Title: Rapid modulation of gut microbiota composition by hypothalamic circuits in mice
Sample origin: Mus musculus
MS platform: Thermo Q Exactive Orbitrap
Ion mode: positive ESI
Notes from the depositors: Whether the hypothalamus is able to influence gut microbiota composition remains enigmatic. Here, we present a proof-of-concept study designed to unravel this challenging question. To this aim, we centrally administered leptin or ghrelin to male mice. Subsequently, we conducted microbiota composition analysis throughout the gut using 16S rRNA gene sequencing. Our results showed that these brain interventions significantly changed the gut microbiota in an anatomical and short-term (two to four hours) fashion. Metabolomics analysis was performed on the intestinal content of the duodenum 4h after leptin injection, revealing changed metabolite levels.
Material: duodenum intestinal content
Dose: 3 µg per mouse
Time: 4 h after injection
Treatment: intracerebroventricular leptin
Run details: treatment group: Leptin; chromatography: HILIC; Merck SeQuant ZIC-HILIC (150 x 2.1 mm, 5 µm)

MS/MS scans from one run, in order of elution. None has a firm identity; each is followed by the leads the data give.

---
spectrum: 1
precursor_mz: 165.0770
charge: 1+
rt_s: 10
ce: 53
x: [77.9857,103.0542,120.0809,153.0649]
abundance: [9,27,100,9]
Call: The ion is C7H9N4O+. A better scan would help confirm this. Some main peaks are unassigned, so the spectrum may be mixed.

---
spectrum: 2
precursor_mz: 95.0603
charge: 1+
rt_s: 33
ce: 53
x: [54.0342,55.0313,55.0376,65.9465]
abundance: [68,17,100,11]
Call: The ion is C5H7N2+. Some main peaks are unassigned, so the spectrum may be mixed.

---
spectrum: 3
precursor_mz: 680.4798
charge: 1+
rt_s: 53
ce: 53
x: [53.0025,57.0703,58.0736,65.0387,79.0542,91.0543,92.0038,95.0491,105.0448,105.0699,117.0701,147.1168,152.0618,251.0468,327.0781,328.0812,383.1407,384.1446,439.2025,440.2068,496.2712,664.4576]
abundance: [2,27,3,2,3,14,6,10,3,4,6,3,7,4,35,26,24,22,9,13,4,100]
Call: Ion formula probably C42H67NO4P+.

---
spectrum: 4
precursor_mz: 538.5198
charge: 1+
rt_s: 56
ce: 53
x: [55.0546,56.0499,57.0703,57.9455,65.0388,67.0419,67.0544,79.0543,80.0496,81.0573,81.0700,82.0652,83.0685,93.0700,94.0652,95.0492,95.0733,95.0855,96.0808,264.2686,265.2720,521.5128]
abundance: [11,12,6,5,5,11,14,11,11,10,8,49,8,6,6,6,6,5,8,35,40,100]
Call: The ion is C34H68NO3+. Class: Sphingolipids. Confidence 0.99.
Peak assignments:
55.0546 C4H7+
56.0499 C3H6N+
57.0703 C4H9+
65.0388 C5H5+
67.0544 C5H7+
79.0543 C6H7+
80.0496 C5H6N+
81.0700 C6H9+
82.0652 C5H8N+
93.0700 C7H9+
94.0652 C6H8N+
95.0492 C6H7O+
95.0855 C7H11+
96.0808 C6H10N+
264.2686 C18H34N+

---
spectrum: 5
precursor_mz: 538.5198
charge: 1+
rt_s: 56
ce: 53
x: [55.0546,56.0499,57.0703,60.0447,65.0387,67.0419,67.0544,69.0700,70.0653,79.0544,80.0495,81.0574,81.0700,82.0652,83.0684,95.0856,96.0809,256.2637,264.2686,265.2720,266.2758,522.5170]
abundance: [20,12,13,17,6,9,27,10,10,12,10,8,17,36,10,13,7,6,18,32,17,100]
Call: The ion is C34H68NO3+. Confidence 0.92.
Peak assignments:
55.0546 C4H7+
56.0499 C3H6N+
57.0703 C4H9+
60.0447 C2H6NO+
65.0387 C5H5+
67.0544 C5H7+
69.0700 C5H9+
70.0653 C4H8N+
79.0544 C6H7+
80.0495 C5H6N+
81.0700 C6H9+
82.0652 C5H8N+
95.0856 C7H11+
96.0809 C6H10N+
256.2637 C16H34NO+
264.2686 C18H34N+

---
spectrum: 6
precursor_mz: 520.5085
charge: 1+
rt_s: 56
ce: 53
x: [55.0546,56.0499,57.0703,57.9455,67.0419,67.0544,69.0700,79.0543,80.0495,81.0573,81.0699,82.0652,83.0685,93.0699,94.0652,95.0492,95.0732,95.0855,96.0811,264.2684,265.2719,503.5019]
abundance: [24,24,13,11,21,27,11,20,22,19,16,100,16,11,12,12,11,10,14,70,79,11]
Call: Ion formula probably C34H66NO2+. Class: Sphingolipids. Confidence 0.88.
Peak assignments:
55.0546 C4H7+
56.0499 C3H6N+
57.0703 C4H9+
67.0544 C5H7+
69.0700 C5H9+
79.0543 C6H7+
80.0495 C5H6N+
81.0699 C6H9+
82.0652 C5H8N+
93.0699 C7H9+
94.0652 C6H8N+
95.0492 C6H7O+
95.0855 C7H11+
96.0811 C6H10N+
264.2684 C18H34N+

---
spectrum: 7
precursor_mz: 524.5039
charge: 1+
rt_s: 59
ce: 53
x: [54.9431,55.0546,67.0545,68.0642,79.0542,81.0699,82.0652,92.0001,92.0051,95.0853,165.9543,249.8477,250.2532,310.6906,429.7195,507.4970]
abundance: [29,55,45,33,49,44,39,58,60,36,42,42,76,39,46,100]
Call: The ion is C33H66NO3+. A better scan would help confirm this.

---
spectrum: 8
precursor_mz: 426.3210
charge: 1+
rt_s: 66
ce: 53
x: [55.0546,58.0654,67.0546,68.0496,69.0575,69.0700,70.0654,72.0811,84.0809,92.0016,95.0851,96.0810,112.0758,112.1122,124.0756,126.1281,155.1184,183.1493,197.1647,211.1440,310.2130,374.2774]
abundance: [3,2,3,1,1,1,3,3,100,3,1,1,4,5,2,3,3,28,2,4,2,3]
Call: The ion is C24H44NO5+. Class: Steroids and steroid derivatives. A better scan would help confirm this. Confidence 0.98.

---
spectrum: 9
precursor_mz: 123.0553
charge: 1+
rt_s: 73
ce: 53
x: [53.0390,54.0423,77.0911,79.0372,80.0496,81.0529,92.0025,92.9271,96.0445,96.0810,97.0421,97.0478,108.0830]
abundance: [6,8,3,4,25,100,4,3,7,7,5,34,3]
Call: The ion is C6H7N2O+. Some main peaks are unassigned, so the spectrum may be mixed.

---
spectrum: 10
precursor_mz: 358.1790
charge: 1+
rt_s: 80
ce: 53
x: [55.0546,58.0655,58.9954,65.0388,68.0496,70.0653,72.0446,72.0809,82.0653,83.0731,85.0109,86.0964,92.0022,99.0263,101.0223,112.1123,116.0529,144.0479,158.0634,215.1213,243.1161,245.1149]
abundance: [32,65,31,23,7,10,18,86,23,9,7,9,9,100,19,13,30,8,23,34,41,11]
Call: By mass alone: 112.1123 C7H14N+, 86.0964 C5H12N+, 82.0653 C5H8N+, 72.0809 C4H10N+, 72.0446 C3H6NO+, 70.0653 C4H8N+, 68.0496 C4H6N+, 65.0388 C5H5+, 58.0655 C3H8N+, 55.0546 C4H7+. Formula candidates: C16H28N3O4S+ (94% of fragment height).

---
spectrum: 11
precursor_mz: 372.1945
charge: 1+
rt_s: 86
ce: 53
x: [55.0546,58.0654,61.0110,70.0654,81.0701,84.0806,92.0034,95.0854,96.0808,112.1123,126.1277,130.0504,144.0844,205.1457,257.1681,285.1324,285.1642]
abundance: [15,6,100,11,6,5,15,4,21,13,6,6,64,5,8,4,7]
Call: By mass alone: 130.0504 C5H8NO3+, 126.1277 C8H16N+, 112.1123 C7H14N+, 96.0808 C6H10N+, 84.0806 C5H10N+, 81.0701 C6H9+, 70.0654 C4H8N+, 58.0654 C3H8N+, 55.0546 C4H7+. Formula candidates: C17H30N3O4S+ (90% of fragment height). The spectrum may be mixed.

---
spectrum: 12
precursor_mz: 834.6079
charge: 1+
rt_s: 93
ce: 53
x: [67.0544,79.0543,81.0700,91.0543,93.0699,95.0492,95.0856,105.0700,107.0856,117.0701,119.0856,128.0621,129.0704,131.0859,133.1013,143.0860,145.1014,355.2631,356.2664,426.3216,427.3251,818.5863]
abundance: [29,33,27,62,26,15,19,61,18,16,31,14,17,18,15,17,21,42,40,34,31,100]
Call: The ion is C48H84NO10+. Class: Steroids and steroid derivatives. Another ion of the same compound would help confirm this. Confidence 0.95.
Peak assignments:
67.0544 C5H7+
79.0543 C6H7+
81.0700 C6H9+
91.0543 C7H7+
93.0699 C7H9+
95.0492 C6H7O+
95.0856 C7H11+
105.0700 C8H9+
107.0856 C8H11+
117.0701 C9H9+
119.0856 C9H11+
128.0621 C10H8+•
129.0704 C10H9+
131.0859 C10H11+
133.1013 C10H13+
143.0860 C11H11+
145.1014 C11H13+
355.2631 C24H35O2+
426.3216 C24H44NO5+
427.3251 C31H41N+•

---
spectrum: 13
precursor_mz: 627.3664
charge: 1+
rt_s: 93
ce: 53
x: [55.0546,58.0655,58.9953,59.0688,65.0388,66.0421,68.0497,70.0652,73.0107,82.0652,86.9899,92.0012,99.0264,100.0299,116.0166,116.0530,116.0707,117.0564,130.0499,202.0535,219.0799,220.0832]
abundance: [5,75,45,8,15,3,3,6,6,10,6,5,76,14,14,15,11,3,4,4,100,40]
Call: By mass alone: 116.0707 C5H10NO2+, 82.0652 C5H8N+, 70.0652 C4H8N+, 65.0388 C5H5+, 58.0655 C3H8N+, 55.0546 C4H7+.

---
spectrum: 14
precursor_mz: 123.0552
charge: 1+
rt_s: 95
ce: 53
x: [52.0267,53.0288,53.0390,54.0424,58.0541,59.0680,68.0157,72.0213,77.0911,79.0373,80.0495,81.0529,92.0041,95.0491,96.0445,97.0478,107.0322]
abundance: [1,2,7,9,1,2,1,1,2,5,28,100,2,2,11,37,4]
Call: The ion is C6H7N2O+. Some main peaks are unassigned, so the spectrum may be mixed.

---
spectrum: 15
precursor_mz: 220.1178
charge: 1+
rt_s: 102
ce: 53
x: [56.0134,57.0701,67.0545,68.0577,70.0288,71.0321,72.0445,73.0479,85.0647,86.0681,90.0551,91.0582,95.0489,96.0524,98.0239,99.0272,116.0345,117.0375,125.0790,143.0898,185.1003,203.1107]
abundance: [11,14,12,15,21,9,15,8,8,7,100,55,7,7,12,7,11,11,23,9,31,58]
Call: [M+H]+ of C9H17NO5, probably pantothenic acid, CC(C)(CO)C(O)C(=O)NCCC(=O)O. Confidence 0.80.
Possible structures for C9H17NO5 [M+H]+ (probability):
pantothenic acid, CC(C)(CO)C(O)C(=O)NCCC(=O)O: 0.80
3-[(2,4-dihydroxy-4-methylpentanoyl)amino]propanoic acid, CC(C)(O)CC(O)C(=O)NCCC(=O)O: 0.03
not listed: 0.17
Peak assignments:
56.0134 C2H2NO+
57.0701 C4H9+
67.0545 C5H7+
70.0288 C3H4NO+
72.0445 C3H6NO+
85.0647 C5H9O+
90.0551 C3H8NO2+
95.0489 C6H7O+
98.0239 C4H4NO2+
116.0345 C4H6NO3+

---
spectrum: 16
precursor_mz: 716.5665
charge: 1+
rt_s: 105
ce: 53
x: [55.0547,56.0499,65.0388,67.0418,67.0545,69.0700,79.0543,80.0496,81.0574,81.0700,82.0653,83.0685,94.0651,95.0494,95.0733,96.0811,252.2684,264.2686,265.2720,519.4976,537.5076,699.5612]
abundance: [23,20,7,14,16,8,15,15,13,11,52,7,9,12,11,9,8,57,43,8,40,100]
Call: Ion formula probably C40H78NO9+. Class: Sphingolipids. Confidence 0.84.
Peak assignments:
55.0547 C4H7+
56.0499 C3H6N+
65.0388 C5H5+
67.0545 C5H7+
69.0700 C5H9+
79.0543 C6H7+
80.0496 C5H6N+
81.0700 C6H9+
82.0653 C5H8N+
94.0651 C6H8N+
95.0494 C6H7O+
96.0811 C6H10N+
252.2684 C17H34N+
264.2686 C18H34N+

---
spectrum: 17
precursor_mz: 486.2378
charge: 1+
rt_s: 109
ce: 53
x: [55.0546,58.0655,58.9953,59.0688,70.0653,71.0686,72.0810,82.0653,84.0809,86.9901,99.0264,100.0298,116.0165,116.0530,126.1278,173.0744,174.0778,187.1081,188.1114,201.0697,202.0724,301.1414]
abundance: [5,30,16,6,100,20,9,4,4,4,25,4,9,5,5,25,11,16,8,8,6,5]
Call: By mass alone: 126.1278 C8H16N+, 72.0810 C4H10N+, 70.0653 C4H8N+, 58.0655 C3H8N+, 55.0546 C4H7+.

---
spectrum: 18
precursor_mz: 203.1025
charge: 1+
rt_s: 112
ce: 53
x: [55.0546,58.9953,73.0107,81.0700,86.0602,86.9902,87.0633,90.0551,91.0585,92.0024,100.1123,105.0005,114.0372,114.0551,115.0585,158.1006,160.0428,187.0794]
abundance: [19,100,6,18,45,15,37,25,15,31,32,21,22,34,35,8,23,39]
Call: Ion formula probably C8H15N2O4+. Some main peaks are unassigned, so the spectrum may be mixed.

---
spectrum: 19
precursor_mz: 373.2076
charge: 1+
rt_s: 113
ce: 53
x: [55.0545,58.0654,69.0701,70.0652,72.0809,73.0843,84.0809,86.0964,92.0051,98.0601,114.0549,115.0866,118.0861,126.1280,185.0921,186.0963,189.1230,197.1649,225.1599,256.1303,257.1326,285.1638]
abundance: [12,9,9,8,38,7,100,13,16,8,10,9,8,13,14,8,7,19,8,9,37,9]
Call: C16H29N4O6+; most likely C16H28N4O6 as [M+H]+. No structure assigned. A better scan would help confirm this. Confidence 0.92.
Possible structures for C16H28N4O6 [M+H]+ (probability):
CC(=O)NC(C)C(=O)NC(C)C(=O)NC(C)C(=O)NC(C(=O)O)C(C)C (in silico): 0.15
CC(=O)NC(C)C(=O)NC(C)C(=O)NC(C(=O)NC(C)C(=O)O)C(C)C: 0.03
not listed: 0.82
Peak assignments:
55.0545 C4H7+
58.0654 C3H8N+
69.0701 C5H9+
70.0652 C4H8N+
72.0809 C4H10N+
84.0809 C5H10N+
86.0964 C5H12N+
98.0601 C5H8NO+
114.0549 C5H8NO2+
115.0866 C5H11N2O+
118.0861 C5H12NO2+
126.1280 C8H16N+
185.0921 C8H13N2O3+
189.1230 C8H17N2O3+
197.1649 C11H21N2O+
225.1599 C12H21N2O2+
256.1303 C11H18N3O4+

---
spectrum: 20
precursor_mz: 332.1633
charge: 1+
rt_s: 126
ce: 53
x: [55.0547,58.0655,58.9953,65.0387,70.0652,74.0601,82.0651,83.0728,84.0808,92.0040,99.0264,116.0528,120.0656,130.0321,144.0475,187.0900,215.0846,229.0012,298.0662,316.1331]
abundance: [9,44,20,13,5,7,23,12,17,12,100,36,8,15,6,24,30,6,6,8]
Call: By mass alone: 120.0656 C4H10NO3+, 84.0808 C5H10N+, 82.0651 C5H8N+, 74.0601 C3H8NO+, 70.0652 C4H8N+, 65.0387 C5H5+, 58.0655 C3H8N+, 55.0547 C4H7+. Formula candidates: C14H26N3O4S+ (94% of fragment height).

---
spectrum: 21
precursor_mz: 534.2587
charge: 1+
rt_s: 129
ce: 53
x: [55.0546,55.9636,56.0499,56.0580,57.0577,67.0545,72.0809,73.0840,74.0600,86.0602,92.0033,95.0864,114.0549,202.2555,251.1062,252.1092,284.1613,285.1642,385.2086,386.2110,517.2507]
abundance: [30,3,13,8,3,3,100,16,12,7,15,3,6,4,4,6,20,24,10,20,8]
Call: Ion formula probably C22H40N5O8S+. Confidence 0.66.
Peak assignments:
55.0546 C4H7+
56.0499 C3H6N+
72.0809 C4H10N+
74.0600 C3H8NO+
86.0602 C4H8NO+
114.0549 C5H8NO2+
252.1092 C10H14N5O3+
284.1613 C13H22N3O4+
385.2086 C17H29N4O6+
386.2110 C18H32N3O4S+

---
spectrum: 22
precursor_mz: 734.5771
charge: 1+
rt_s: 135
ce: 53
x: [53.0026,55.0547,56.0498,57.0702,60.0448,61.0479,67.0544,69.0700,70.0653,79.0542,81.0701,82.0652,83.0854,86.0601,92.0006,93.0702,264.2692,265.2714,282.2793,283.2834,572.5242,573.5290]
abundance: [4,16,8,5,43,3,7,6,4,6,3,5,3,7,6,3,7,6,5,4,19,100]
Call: Ion formula probably C40H80NO10+.
